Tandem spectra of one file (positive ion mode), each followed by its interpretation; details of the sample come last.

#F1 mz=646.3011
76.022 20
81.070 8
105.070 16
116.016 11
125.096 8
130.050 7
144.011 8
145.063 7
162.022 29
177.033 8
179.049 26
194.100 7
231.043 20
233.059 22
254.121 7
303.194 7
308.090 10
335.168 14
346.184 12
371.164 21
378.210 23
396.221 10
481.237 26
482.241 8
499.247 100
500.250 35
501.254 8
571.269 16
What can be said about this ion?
Losses from the precursor: C2H5NO2 to 571.269. By mass alone: 130.050 C5H8NO3+, 105.070 C8H9+, 81.070 C6H9+. Formula: undetermined. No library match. RT 3.7 min.

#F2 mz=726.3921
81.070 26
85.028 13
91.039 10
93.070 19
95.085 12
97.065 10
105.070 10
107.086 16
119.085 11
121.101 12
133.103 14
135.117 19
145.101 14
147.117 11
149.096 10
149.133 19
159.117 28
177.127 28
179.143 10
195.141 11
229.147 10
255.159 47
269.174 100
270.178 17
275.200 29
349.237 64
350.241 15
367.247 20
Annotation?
Tentative composition C33H60NO16+. Confidence 0.59. RT 3.7 min.
Peak assignments: 367.247 C21H35O5+; 349.237 C21H33O4+; 275.200 C18H27O2+; 269.174 C15H25O4+; 255.159 C14H23O4+; 179.143 C12H19O+; 177.127 C12H17O+; 159.117 C12H15+; 149.133 C11H17+; 149.096 C10H13O+; 147.117 C11H15+; 145.101 C11H13+; 135.117 C10H15+; 119.085 C9H11+; 107.086 C8H11+; 105.070 C8H9+; 97.065 C6H9O+; 95.085 C7H11+; 93.070 C7H9+; 91.039 C3H7O3+; 85.028 C4H5O2+; 81.070 C6H9+

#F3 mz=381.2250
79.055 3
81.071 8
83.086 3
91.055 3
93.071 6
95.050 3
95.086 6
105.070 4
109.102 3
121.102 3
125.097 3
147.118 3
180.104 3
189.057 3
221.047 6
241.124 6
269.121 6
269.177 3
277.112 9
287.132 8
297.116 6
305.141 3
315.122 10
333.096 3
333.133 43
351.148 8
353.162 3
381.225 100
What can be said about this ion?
By mass alone: 125.097 C8H13O+, 105.070 C8H9+, 95.086 C7H11+, 95.050 C6H7O+, 91.055 C7H7+, 83.086 C6H11+, 81.071 C6H9+, 79.055 C6H7+. Formula: undetermined. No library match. RT 3.7 min.

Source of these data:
Species: Zea mays with Bacillus subtilis
Instrument: Q-Exactive
Preparation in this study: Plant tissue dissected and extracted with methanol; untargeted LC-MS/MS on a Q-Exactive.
Treatment: Bacillus subtilis inoculation
Extract: methanol
Material: corn plant tissue
Dataset: Corn-Bacillus Interaction V
MassIVE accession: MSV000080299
